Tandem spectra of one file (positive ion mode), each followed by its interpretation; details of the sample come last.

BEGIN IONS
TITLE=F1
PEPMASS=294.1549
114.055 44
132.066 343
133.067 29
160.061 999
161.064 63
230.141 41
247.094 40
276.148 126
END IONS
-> Ion C12H24NO7+, likely [M+H]+ of C12H23NO7; structure open. (p = 0.77). tR 0.4 min.
Peak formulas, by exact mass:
114.055 C5H8NO2+
132.066 C5H10NO3+
160.061 C6H10NO4+

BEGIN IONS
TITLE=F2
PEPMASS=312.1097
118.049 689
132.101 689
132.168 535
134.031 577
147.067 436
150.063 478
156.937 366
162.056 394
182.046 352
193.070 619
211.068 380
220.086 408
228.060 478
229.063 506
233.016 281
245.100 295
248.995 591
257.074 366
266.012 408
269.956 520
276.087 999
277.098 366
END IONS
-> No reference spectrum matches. Formula: undetermined. Mass differences fit 2 H2O to 276.087. By mass alone: 118.049 C4H8NO3+. tR 0.4 min.

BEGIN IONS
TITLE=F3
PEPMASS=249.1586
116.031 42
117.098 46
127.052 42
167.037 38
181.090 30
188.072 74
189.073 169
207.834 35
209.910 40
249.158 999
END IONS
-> Best ion formula, uncertain: C12H22N2NaO2+. Another ion of the same compound would help confirm this. tR 2.0 min.

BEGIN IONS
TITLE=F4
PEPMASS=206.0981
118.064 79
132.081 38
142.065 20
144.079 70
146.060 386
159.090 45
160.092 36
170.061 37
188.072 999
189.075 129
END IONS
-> [M+H]+ of C11H12N2O2; best candidate, uncertain: Tryptophan, NC(Cc1c[nH]c2ccccc12)C(=O)O. What was isolated is the M+1 isotope of that ion. (p = 0.66). tR 1.4 min.

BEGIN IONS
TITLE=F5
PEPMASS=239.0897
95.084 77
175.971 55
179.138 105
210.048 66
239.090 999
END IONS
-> Composition C12H15O5+; not identified further. A better scan would help confirm this. tR 2.7 min.

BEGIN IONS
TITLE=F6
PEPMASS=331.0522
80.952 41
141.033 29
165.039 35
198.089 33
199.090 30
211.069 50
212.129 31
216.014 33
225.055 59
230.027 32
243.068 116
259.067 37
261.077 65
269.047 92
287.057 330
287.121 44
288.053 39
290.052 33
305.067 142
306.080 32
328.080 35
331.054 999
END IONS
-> Best ion formula, uncertain: C10H16KN2O8+. Another ion of the same compound would help confirm this. tR 0.3 min.

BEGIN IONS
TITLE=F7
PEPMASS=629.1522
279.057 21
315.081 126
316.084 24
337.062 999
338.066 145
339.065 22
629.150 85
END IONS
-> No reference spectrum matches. Formula candidates: C30H29O15+, score 0.25. tR 0.3 min.

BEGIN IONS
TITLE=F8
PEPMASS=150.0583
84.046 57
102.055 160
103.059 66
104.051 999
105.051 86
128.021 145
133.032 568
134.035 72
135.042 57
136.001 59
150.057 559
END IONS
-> Likely Methionine, CSCCC(N)C(=O)O (C5H11NO2S, [M+H]+). (p = 0.90). tR 0.3 min.
Ranked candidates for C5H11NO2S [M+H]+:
Methionine, CSCCC(N)C(=O)O 0.90
other 0.10
Peak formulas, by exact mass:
102.055 C4H8NO2+ loss of CH4S
104.051 C4H10NS+ loss of CH2O2
133.032 C5H9O2S+ loss of NH3
150.057 precursor

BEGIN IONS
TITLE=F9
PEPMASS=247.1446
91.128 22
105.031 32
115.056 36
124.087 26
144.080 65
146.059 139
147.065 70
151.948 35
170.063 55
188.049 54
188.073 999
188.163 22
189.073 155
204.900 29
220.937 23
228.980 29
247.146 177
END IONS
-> Composition C14H19N2O2+; not identified further. A better scan would help confirm this. Much of the strong signal is not assigned to this ion. tR 2.0 min.

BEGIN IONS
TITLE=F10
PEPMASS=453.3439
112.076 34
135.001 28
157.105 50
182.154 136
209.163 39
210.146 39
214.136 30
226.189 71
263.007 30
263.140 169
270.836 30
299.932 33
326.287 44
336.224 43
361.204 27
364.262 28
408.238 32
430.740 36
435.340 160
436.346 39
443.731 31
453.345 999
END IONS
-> Composition C24H45N4O4+; not identified further. A better scan would help confirm this. tR 2.7 min.

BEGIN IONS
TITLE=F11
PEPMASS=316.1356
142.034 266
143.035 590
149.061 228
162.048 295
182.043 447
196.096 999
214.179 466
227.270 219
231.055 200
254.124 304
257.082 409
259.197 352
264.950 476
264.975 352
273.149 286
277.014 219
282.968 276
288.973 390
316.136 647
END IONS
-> Best ion formula, uncertain: C12H23NNaO7+. A better scan would help confirm this. tR 0.6 min.

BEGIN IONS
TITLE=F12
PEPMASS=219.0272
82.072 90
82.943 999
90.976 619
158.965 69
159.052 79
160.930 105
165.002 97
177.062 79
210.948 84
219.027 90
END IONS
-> Likely inorganic or metal-containing ion. A better scan would help confirm this. (p = 0.78). tR 0.2 min.

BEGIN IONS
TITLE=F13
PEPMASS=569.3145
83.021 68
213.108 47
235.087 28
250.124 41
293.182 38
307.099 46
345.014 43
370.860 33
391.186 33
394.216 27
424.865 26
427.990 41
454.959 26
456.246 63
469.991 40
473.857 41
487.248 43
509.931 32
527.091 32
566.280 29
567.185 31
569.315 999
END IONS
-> Best ion formula, uncertain: C24H50NaO13+. Another ion of the same compound would help confirm this. tR 2.6 min.

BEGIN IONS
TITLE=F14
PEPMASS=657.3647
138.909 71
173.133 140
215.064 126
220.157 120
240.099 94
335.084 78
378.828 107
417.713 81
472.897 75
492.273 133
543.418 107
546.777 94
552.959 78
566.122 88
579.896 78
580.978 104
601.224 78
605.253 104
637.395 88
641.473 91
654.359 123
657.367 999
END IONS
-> Best ion formula, uncertain: C28H58NaO15+. Another ion of the same compound would help confirm this. tR 2.7 min.

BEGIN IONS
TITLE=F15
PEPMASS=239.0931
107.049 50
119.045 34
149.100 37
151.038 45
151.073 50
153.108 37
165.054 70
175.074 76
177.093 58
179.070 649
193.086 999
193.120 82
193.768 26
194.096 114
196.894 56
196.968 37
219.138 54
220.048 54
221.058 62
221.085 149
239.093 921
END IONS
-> Ion C12H15O5+, likely [M+H]+ of C12H14O5; structure open. A better scan would help confirm this. (p = 0.75). tR 2.7 min.
Ranked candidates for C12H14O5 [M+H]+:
3-carboxy-4-methyl-5-propylene-2-furanpropanoic acid, CC=Cc1oc(CCC(=O)O)c(C(=O)O)c1C 0.36
3,4-dimethyl-5-carboxyethyl-2-furanacrylic acid, Cc1c(C=CC(=O)O)oc(CCC(=O)O)c1C 0.04
other 0.60
Peak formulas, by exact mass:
107.049 C7H7O+
151.038 C8H7O3+ loss of C4H8O2
151.073 C9H11O2+ loss of C3H4O3
165.054 C9H9O3+ loss of C3H6O2
175.074 C11H11O2+ loss of CH2O2 + H2O
179.070 C10H11O3+ loss of C2H4O2
193.086 C11H13O3+ loss of CH2O2
239.093 precursor

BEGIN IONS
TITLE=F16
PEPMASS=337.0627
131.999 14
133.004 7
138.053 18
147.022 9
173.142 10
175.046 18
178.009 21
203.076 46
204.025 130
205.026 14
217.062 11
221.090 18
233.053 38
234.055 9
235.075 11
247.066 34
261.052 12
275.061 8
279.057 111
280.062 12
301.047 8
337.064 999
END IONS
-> Composition C10H9N8O6+; not identified further. A better scan would help confirm this. (p = 0.92). tR 0.3 min.
Ranked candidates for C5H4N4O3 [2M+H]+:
Uric acid, O=c1[nH]c(=O)c2[nH]c(O)nc2[nH]1 0.30
other 0.70
Peak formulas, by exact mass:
247.066 C8H7N8O2+ loss of C2H2O4
275.061 C9H7N8O3+ loss of CH2O3
279.057 C8H7N8O4+ loss of C2H2O2
337.064 precursor

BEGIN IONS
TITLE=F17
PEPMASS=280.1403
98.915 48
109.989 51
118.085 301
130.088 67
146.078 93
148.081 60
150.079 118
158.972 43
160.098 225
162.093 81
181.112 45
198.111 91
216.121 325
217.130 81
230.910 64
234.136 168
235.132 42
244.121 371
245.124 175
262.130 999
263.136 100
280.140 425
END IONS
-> Ion C11H22NO7+, likely [M+H]+ of C11H21NO7; structure open. Class: Carboxylic acids and derivatives. A better scan would help confirm this. (p = 0.88). tR 0.3 min.
Ranked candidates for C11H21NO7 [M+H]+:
CC(C)C(NCC(=O)C(O)C(O)C(O)CO)C(=O)O 0.08
N-(1-Deoxy-1-fructosyl)valine, CC(C)C(NCC1(O)OC(CO)C(O)C1O)C(=O)O 0.06
N-(1-deoxy-fructopyranos-1-yl)-valine betaine, CC(C)C(NCC1(O)OCC(O)C(O)C1O)C(=O)O 0.06
other 0.80
Peak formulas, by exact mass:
118.085 C5H12NO2+
198.111 C10H16NO3+ loss of CH6O4
216.121 C10H18NO4+ loss of CH2O2 + H2O
262.130 C11H20NO6+ loss of H2O
280.140 precursor

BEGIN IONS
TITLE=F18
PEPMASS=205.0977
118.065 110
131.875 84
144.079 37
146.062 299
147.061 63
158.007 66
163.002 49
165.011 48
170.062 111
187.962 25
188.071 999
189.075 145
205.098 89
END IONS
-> Likely Tryptophan, NC(Cc1c[nH]c2ccccc12)C(=O)O (C11H12N2O2, [M+H]+). A better scan would help confirm this. (p = 0.71). tR 1.2 min.
Ranked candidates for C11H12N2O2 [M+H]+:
Tryptophan, NC(Cc1c[nH]c2ccccc12)C(=O)O 0.71
other 0.29
Peak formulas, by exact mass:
118.065 C8H8N+ (*c1c[nH]c2ccccc12)
188.071 C11H10NO2+ loss of NH3
205.098 precursor

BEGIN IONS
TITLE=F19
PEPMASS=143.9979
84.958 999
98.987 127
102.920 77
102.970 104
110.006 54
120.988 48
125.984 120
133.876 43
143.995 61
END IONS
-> Likely inorganic or metal-containing ion. (p = 0.80). tR 0.2 min.

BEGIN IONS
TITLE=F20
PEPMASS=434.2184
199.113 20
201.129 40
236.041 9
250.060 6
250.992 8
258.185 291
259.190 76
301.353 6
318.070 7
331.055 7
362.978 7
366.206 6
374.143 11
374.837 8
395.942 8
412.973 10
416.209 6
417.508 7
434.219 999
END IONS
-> Best ion formula, uncertain: C23H32NO7+. A better scan would help confirm this. (p = 0.74). tR 2.2 min.
Ranked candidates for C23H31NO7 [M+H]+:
dextrorphan O-glucuronide, CN1CCC23CCCCC2C1Cc1ccc(OC2OC(C(=O)O)C(O)C(O)C2O)cc13 0.24
CN1CCC23CCC1CC2CCc1ccc(OC2OC(C(=O)O)C(O)C(O)C2O)cc13 0.03
other 0.73
Peak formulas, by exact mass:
199.113 C14H15O+
258.185 C17H24NO+
434.219 precursor

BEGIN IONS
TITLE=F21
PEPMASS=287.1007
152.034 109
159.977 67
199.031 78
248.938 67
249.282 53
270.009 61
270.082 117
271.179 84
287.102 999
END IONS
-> Composition C13H16N2NaO4+; not identified further. A better scan would help confirm this. tR 2.2 min.

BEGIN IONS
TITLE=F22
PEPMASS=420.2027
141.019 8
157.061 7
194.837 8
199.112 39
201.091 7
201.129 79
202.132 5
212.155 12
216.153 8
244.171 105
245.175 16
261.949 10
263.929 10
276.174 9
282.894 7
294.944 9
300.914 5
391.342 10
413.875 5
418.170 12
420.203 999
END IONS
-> Ion C22H30NO7+, likely [M+H]+ of C22H29NO7; structure open. A better scan would help confirm this. (p = 0.74). tR 2.2 min.
Ranked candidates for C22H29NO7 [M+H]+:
O=C(O)C1OC(Oc2ccc3c(c2)C24CCCCC2C(C3)NCC4)C(O)C(O)C1O 0.35
O=C(O)C1OC(Oc2ccc3c(c2)C24CCNC(CC2)CC4CC3)C(O)C(O)C1O 0.09
other 0.56
Peak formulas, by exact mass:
141.019 C6H5O4+
199.112 C14H15O+
201.091 C13H13O2+
244.171 C16H22NO+
276.174 C20H22N+
420.203 precursor

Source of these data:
Source: Homo sapiens
Mass spectrometer: maXis
Title: DrugMetabolism
